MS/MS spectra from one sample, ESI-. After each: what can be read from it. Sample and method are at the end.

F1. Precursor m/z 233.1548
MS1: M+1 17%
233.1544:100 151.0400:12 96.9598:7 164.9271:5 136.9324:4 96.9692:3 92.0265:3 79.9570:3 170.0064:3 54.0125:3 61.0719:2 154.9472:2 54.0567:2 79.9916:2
Ion formula probably C15H21O2-. This scan alone may not settle the call. Retention 10.2 min. Energy setting: 35.

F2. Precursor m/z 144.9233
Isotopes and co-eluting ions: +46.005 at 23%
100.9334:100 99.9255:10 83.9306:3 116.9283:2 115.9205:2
Reads as inorganic or metal-containing ion. Confidence 0.80. Retention 10.2 min. Energy setting: 35.

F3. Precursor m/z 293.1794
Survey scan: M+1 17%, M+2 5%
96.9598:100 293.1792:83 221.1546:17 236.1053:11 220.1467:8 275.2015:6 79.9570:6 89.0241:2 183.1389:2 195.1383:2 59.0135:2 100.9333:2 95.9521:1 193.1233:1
Tentatively Myristyl sulfate, CCCCCCCCCCCCCCOS(=O)(=O)O or a related isomer (C14H30O4S, [M-H]-). Likely class: Organic sulfuric acids and derivatives. Confidence 0.51. Retention 10.2 min. Energy setting: 35.
Chance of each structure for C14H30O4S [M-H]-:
Myristyl sulfate, CCCCCCCCCCCCCCOS(=O)(=O)O: 51%
sodium-tetradecyl-sulfate, CCCCC(CC)CCC(CC(C)C)OS(=O)(=O)O: 11%
not listed: 38%
Fragment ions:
96.9598 HO4S-
221.1546 C14H21O2-
293.1792 C14H29O4S- precursor

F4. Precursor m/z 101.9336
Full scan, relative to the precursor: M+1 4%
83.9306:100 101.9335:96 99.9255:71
Reads as inorganic or metal-containing ion. This scan alone may not settle the call. Confidence 0.78. Retention 10.2 min. Energy setting: 35.

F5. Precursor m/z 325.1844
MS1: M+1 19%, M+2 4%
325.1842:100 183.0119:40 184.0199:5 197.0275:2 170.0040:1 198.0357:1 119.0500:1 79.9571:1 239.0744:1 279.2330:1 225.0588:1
Tentatively 4-dodecan-6-ylbenzenesulfonic acid, CCCCCCC(CCCCC)c1ccc(S(=O)(=O)O)cc1 or a related isomer (C18H30O3S, [M-H]-). Likely class: Benzene and substituted derivatives. Confidence 0.52. Retention 10.2 min. Energy setting: 35.
Chance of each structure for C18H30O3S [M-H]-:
4-dodecan-3-ylbenzenesulfonic acid, CCCCCCCCCC(CC)c1ccc(S(=O)(=O)O)cc1: 30%
4-dodecan-2-ylbenzenesulfonic acid, CCCCCCCCCCC(C)c1ccc(S(=O)(=O)O)cc1: 9%
4-dodecan-6-ylbenzenesulfonic acid, CCCCCCC(CCCCC)c1ccc(S(=O)(=O)O)cc1: 3%
4-(4,6,8-trimethylnonan-3-yl)benzenesulfonic acid, CCC(c1ccc(S(=O)(=O)O)cc1)C(C)CC(C)CC(C)C: 3%
not listed: 55%
Fragment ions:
183.0119 C8H7O3S-
184.0199 C8H8O3S-•
197.0275 C9H9O3S-
325.1842 C18H29O3S- precursor

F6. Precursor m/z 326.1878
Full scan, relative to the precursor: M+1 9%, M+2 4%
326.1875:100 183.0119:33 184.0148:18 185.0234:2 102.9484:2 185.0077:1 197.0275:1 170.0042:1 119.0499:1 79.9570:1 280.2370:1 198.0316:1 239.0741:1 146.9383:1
C18H29O3S-; most likely C18H30O3S as [M-H]-. No structure assigned. What was isolated is the M+1 isotope of that ion. Confidence 0.93. Retention 10.2 min. Energy setting: 35.

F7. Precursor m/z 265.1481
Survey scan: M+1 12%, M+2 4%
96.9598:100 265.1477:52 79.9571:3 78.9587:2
C12H25O4S-; most likely C12H26O4S as [M-H]-. No structure assigned. Likely class: Organic sulfuric acids and derivatives. Confidence 0.83. Retention 10.2 min. Energy setting: 35.
Chance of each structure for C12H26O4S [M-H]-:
Dodecyl sulfate, CCCCCCCCCCCCOS(=O)(=O)O: 27%
dodecan-5-yl hydrogen sulfate, CCCCCCCC(CCCC)OS(=O)(=O)O: 7%
dodecan-6-yl hydrogen sulfate, CCCCCCC(CCCCC)OS(=O)(=O)O: 6%
7-methylundecyl hydrogen sulfate, CCCCC(C)CCCCCCOS(=O)(=O)O: 5%
2-methylundecyl hydrogen sulfate, CCCCCCCCCC(C)COS(=O)(=O)O: 4%
not listed: 51%
Fragment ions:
96.9598 HO4S-
265.1477 C12H25O4S- precursor

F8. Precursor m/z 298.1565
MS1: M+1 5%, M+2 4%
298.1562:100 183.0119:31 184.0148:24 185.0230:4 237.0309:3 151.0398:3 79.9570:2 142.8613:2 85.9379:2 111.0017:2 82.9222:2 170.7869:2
C16H25O3S-; most likely C16H26O3S as [M-H]-. No structure assigned. What was isolated is the M+1 isotope of that ion. Confidence 0.93. Retention 10.3 min. Energy setting: 35.

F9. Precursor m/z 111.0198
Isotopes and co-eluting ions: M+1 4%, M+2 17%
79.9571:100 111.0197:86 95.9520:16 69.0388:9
Reads as inorganic or metal-containing ion. This scan alone may not settle the call. Confidence 0.78. Retention 10.3 min. Energy setting: 35.

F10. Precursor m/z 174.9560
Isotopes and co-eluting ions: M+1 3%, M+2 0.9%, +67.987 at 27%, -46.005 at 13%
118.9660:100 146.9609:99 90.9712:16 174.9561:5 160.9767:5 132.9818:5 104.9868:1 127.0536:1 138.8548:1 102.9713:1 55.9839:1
Reads as calcium adduct ion (CaC3H3O6-). Confidence 0.89. Retention 10.3 min. Energy setting: 35.

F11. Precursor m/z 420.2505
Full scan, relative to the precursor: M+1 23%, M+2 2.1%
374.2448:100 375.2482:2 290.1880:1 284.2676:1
Ion formula probably C22H34N3O5-. Confidence 0.56. Retention 10.3 min. Energy setting: 35.
Fragment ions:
374.2448 C21H32N3O3-

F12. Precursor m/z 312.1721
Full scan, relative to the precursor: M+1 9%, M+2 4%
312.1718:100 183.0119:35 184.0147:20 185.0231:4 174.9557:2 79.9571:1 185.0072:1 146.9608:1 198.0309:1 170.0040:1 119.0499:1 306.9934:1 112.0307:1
C17H27O3S-; most likely C17H28O3S as [M-H]-. No structure assigned. What was isolated is the M+1 isotope of that ion. Confidence 0.93. Retention 10.3 min. Energy setting: 35.

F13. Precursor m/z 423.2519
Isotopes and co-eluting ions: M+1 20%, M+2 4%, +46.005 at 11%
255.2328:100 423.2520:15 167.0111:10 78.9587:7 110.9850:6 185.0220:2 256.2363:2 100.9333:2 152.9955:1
Tentatively CCCCCCCCCCCCCCCC(=O)OCC(O)COP(=O)(O)OC or a related isomer (C20H41O7P, [M-H]-). Confidence 0.56. Retention 10.3 min. Energy setting: 35.
Chance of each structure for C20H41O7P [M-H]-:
CCCCCCCCCCCCCCCC(=O)OCC(O)COP(=O)(O)OC: 56%
CCCCCCCCCCCCCCCC(=O)OC(CO)COP(=O)(O)OC (in silico): 4%
(2-methoxy-3-phosphonooxypropyl) hexadecanoate, CCCCCCCCCCCCCCCC(=O)OCC(COP(=O)(O)O)OC: 4%
not listed: 36%
Fragment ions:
78.9587 O3P-
110.9850 CH4O4P-
167.0111 C4H8O5P-
255.2328 C16H31O2-
423.2520 C20H40O7P- precursor

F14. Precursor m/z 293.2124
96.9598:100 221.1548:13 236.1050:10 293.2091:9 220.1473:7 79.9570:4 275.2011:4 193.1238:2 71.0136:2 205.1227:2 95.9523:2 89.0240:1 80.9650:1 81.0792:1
Composition C18H29O3-; not identified further. This scan alone may not settle the call. Much of the strong signal is not assigned to this ion. The spectrum may be mixed. Retention 10.3 min. Energy setting: 35.

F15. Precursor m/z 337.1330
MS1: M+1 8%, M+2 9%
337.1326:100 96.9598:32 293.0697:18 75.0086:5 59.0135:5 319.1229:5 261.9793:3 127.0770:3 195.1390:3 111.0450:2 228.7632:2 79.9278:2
Precursor loses H2O to 319.1229. Candidate ion formulas, none certain: C14H25O7S- (score 0.90, explains 67%). The first would be C14H26O7S as [M-H]-. Under C14H25O7S-: main product ions: 293.0697 C11H17O7S-, 195.1390 C12H19O2-, 127.0770 C7H11O2-, 111.0450 C6H7O2-, 96.9598 HO4S-, 75.0086 C2H3O3-, 59.0135 C2H3O2-. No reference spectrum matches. Retention 10.3 min. Energy setting: 35.

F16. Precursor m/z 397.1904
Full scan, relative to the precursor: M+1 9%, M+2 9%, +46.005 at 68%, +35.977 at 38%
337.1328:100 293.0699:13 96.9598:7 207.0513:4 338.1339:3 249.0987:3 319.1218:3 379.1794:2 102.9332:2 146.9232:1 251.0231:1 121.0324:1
Candidate ion formulas, none certain: C17H33O8S- (score 0.30, explains 57%). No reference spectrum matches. Retention 10.3 min. Energy setting: 35.

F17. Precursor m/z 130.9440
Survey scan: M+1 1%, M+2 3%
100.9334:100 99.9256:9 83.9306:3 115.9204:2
Reads as inorganic or metal-containing ion. Confidence 0.80. Retention 10.3 min. Energy setting: 35.

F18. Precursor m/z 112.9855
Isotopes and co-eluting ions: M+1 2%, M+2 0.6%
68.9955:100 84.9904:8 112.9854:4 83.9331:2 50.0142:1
Tentatively Trifluoroacetic acid, O=C(O)C(F)(F)F or a related isomer (C2HF3O2, [M-H]-). Confidence 0.52. Retention 10.3 min. Energy setting: 35.
Chance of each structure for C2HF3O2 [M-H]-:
Trifluoroacetic acid, O=C(O)C(F)(F)F: 48%
not listed: 52%
Fragment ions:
68.9955 CF3-
84.9904 CF3O-
112.9854 C2F3O2- precursor

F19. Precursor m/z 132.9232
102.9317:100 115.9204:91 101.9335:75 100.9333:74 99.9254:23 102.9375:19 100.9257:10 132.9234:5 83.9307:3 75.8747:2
Reads as inorganic or metal-containing ion. Confidence 0.80. Retention 10.3 min. Energy setting: 35.

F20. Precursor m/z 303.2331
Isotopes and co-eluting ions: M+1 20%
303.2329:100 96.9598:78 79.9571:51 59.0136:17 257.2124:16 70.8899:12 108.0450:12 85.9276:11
Ion formula probably C20H31O2-. Much of the strong signal is not assigned to this ion. Retention 10.3 min. Energy setting: 35.

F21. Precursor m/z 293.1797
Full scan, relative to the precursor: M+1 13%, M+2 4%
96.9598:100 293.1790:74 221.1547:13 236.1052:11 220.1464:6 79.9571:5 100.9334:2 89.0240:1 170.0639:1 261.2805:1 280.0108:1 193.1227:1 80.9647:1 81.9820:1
Tentatively Myristyl sulfate, CCCCCCCCCCCCCCOS(=O)(=O)O or a related isomer (C14H30O4S, [M-H]-). Confidence 0.51. Retention 10.3 min. Energy setting: 35.
Chance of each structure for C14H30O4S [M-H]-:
Myristyl sulfate, CCCCCCCCCCCCCCOS(=O)(=O)O: 51%
sodium-tetradecyl-sulfate, CCCCC(CC)CCC(CC(C)C)OS(=O)(=O)O: 11%
not listed: 38%
Fragment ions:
96.9598 HO4S-
221.1547 C14H21O2-
293.1790 C14H29O4S- precursor

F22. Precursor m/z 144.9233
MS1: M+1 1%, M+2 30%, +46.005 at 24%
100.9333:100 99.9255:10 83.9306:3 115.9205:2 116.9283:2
Reads as inorganic or metal-containing ion. Confidence 0.80. Retention 10.3 min. Energy setting: 35.

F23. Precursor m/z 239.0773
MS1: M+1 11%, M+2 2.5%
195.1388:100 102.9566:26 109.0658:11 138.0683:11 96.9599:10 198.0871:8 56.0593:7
Composition C8H15O8-; not identified further. Much of the strong signal is not assigned to this ion. Retention 10.3 min. Energy setting: 35.

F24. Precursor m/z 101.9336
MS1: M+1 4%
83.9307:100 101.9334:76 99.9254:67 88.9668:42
Reads as inorganic or metal-containing ion. This scan alone may not settle the call. Confidence 0.78. Retention 10.3 min. Energy setting: 35.

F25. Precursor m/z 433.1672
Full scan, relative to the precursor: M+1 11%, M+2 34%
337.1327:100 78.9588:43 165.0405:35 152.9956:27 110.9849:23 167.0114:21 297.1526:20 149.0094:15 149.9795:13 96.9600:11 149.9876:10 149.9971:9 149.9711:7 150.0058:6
Candidate ion formulas, none certain: C17H34ClO8S- (score 0.10, explains 67%). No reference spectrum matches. Retention 10.3 min. Energy setting: 35.

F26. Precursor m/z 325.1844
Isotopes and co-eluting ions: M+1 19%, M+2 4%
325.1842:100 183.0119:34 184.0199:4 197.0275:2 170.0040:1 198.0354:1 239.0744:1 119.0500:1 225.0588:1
Tentatively 4-dodecan-6-ylbenzenesulfonic acid, CCCCCCC(CCCCC)c1ccc(S(=O)(=O)O)cc1 or a related isomer (C18H30O3S, [M-H]-). Confidence 0.52. Retention 10.3 min. Energy setting: 35.
Chance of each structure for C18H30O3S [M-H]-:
4-dodecan-3-ylbenzenesulfonic acid, CCCCCCCCCC(CC)c1ccc(S(=O)(=O)O)cc1: 30%
4-dodecan-2-ylbenzenesulfonic acid, CCCCCCCCCCC(C)c1ccc(S(=O)(=O)O)cc1: 9%
4-dodecan-6-ylbenzenesulfonic acid, CCCCCCC(CCCCC)c1ccc(S(=O)(=O)O)cc1: 3%
4-(4,6,8-trimethylnonan-3-yl)benzenesulfonic acid, CCC(c1ccc(S(=O)(=O)O)cc1)C(C)CC(C)CC(C)C: 3%
not listed: 55%
Fragment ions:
183.0119 C8H7O3S-
184.0199 C8H8O3S-•
197.0275 C9H9O3S-
325.1842 C18H29O3S- precursor

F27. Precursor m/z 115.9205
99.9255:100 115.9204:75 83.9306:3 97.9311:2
Reads as inorganic or metal-containing ion. This scan alone may not settle the call. Confidence 0.78. Retention 10.3 min. Energy setting: 35.

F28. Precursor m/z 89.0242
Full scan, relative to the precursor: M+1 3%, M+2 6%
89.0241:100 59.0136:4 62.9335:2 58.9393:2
Ion formula probably C3H5O3-. Retention 10.3 min. Energy setting: 35.

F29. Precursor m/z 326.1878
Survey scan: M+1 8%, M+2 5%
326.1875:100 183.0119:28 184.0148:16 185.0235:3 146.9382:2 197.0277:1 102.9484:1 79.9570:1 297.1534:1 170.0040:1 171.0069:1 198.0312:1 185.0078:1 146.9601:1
C18H29O3S-; most likely C18H30O3S as [M-H]-. No structure assigned. Likely class: Benzene and substituted derivatives. What was isolated is the M+1 isotope of that ion. Confidence 0.93. Retention 10.3 min. Energy setting: 35.

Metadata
Organism: Homo sapiens
Acquired on: Thermo Fusion Tribrid Orbitrap
Preparation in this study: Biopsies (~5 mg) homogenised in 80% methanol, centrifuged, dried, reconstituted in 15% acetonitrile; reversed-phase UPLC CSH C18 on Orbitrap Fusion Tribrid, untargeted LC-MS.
Treatment: before FMT-AID
Material: colon biopsy
Clinical group: ulcerative colitis
This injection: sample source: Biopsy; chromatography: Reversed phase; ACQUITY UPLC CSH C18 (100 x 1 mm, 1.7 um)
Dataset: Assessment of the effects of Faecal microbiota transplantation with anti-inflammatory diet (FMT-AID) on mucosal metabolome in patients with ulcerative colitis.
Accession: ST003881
